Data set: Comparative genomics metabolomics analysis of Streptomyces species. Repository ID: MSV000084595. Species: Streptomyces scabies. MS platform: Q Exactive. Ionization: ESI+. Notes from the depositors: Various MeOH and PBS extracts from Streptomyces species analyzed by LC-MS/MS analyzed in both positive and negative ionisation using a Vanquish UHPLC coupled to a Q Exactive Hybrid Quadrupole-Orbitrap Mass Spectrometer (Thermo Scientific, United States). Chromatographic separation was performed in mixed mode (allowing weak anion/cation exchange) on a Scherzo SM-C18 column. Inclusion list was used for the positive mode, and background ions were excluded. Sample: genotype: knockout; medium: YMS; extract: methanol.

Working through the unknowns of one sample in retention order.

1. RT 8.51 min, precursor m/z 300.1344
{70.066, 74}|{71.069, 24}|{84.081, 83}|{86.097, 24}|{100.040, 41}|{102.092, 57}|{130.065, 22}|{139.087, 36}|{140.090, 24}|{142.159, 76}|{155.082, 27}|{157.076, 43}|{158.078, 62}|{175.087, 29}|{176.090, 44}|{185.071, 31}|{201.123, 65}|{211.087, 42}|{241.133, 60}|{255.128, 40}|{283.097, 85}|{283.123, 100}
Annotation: Tentative composition C16H18N3O3+. This ion alone may not settle the call. (p = 0.59).
Fragment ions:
- 241.133 C15H17N2O+ (loss of CHNO2)
- 211.087 C13H11N2O+ (loss of C3H7NO2)
- 185.071 C11H9N2O+ (loss of C5H9NO2)
- 175.087 C10H11N2O+ (loss of C6H7NO2)
- 157.076 C10H9N2+ (loss of C6H9NO3)
- 155.082 C7H11N2O2+ (loss of C9H7NO)
- 139.087 C7H11N2O+ (loss of C9H7NO2)
- 130.065 C9H8N+ (loss of C7H10N2O3)
- 102.092 C5H12NO+ (loss of C11H6N2O2)
- 100.040 C4H6NO2+
- 86.097 C5H12N+
- 84.081 C5H10N+
- 70.066 C4H8N+

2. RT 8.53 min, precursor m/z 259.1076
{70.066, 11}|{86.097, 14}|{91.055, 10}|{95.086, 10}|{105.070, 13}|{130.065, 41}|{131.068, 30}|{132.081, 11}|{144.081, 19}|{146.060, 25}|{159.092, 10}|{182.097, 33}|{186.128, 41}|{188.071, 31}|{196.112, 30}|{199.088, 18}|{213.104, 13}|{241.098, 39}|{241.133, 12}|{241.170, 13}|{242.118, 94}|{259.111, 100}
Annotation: Neutral losses: H2O to 241.098, C2H4O2 to 199.088, C5H7NO3 to 130.065. By mass alone: 159.092 C10H11N2+, 144.081 C10H10N+, 132.081 C9H10N+, 130.065 C9H8N+, 105.070 C8H9+, 95.086 C7H11+, 91.055 C7H7+, 86.097 C5H12N+. Commonly read as 130.065 (indole methylene), 86.097 (leucine or isoleucine immonium), though other structures fit. No confident formula. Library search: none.

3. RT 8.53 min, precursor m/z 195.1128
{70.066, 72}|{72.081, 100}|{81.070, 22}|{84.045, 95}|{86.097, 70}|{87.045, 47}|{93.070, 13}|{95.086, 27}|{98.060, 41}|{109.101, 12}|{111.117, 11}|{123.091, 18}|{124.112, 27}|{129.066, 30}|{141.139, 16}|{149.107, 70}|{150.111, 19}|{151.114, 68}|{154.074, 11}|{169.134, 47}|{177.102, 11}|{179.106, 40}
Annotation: Tentative composition C10H15N2O2+. (p = 0.78).
Fragment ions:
- 177.102 C10H13N2O+ (loss of H2O)
- 154.074 C7H10N2O2+•
- 149.107 C9H13N2+ (loss of CH2O2)
- 129.066 C5H9N2O2+ (loss of C5H6)
- 124.112 C8H14N+ (loss of C2HNO2)
- 123.091 C7H11N2+ (loss of C3H4O2)
- 111.117 C8H15+ (loss of C2N2O2)
- 109.101 C8H13+ (loss of C2H2N2O2)
- 98.060 C5H8NO+ (loss of C5H7NO)
- 95.086 C7H11+ (loss of C3H4N2O2)
- 93.070 C7H9+ (loss of C3H6N2O2)
- 87.045 C4H7O2+ (loss of C6H8N2)
- 86.097 C5H12N+ (loss of C5H3NO2)
- 84.045 C4H6NO+ (loss of C6H9NO)
- 81.070 C6H9+ (loss of C4H6N2O2)
- 72.081 C4H10N+ (loss of C6H5NO2)
- 70.066 C4H8N+ (loss of C6H7NO2)

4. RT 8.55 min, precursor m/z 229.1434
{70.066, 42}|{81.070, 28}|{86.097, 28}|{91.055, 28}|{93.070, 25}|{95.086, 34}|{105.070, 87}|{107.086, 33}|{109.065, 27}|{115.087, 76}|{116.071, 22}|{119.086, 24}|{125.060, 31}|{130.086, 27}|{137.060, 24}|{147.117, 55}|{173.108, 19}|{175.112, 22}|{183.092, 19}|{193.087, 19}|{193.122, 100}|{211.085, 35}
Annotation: Neutral losses: 2 H2O to 193.122, 3 H2O to 175.112. By mass alone: 173.108 C11H13N2+, 125.060 C7H9O2+, 109.065 C7H9O+, 107.086 C8H11+, 95.086 C7H11+, 93.070 C7H9+, 86.097 C5H12N+, 81.070 C6H9+. Commonly read as 86.097 (leucine or isoleucine immonium), though other structures fit. No confident formula. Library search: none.

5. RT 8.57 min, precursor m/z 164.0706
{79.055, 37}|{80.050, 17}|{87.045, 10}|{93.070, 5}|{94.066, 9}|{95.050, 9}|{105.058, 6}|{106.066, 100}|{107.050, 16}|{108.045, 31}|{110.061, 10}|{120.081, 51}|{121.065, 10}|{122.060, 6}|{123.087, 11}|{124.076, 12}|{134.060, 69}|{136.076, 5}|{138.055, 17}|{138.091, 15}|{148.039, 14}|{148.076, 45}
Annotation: Tentative composition C9H10NO2+. (p = 0.88).
Fragment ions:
- 148.039 C8H6NO2+ (loss of CH4)
- 138.055 C7H8NO2+ (loss of C2H2)
- 136.076 C8H10NO+ (loss of CO)
- 134.060 C8H8NO+ (loss of CH2O)
- 122.060 C7H8NO+ (loss of C2H2O)
- 121.065 C8H9O+ (loss of HNCO)
- 120.081 C8H10N+ (loss of CO2)
- 110.061 C6H8NO+ (loss of C3H2O)
- 108.045 C6H6NO+ (loss of C3H4O)
- 107.050 C7H7O+ (loss of C2H3NO)
- 106.066 C7H8N+ (loss of C2H2O2)
- 95.050 C6H7O+ (loss of C3H3NO)
- 94.066 C6H8N+ (loss of C3H2O2)
- 93.070 C7H9+ (loss of C2HNO2)
- 87.045 C4H7O2+ (loss of C5H3N)
- 80.050 C5H6N+ (loss of C4H4O2)
- 79.055 C6H7+ (loss of C3H3NO2)

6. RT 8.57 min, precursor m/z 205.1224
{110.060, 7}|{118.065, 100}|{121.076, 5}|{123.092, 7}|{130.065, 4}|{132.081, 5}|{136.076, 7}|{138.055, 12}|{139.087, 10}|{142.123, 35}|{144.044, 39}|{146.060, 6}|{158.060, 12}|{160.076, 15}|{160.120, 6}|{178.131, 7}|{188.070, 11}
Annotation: Tentative composition C13H17O2+. This ion alone may not settle the call. Some main peaks are unassigned, so the spectrum may be mixed.

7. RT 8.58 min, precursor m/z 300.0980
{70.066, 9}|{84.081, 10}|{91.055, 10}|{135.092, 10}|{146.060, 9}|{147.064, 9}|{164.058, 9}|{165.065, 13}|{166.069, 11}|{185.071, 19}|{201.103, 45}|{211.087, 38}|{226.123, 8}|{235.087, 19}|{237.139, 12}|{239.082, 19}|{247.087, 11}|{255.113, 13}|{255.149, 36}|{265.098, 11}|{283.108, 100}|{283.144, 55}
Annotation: By mass alone: 135.092 C8H11N2+, 91.055 C7H7+. No confident formula. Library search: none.

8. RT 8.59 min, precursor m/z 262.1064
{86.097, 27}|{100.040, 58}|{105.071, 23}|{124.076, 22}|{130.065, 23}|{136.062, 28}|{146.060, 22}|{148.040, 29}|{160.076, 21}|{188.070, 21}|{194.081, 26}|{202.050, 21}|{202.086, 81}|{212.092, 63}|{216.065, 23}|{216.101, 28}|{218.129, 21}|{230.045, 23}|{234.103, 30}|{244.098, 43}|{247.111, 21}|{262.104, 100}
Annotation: Neutral losses: CH2O2 to 216.101, C2H6O to 216.065, C2H4O2 to 202.086, C5H8O4 to 130.065. By mass alone: 136.062 C5H6N5+, 130.065 C9H8N+, 124.076 C7H10NO+, 105.071 C8H9+, 100.040 C4H6NO2+, 86.097 C5H12N+. Commonly read as 136.062 (protonated adenine), 130.065 (indole methylene), 86.097 (leucine or isoleucine immonium), though other structures fit. No confident formula. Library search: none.
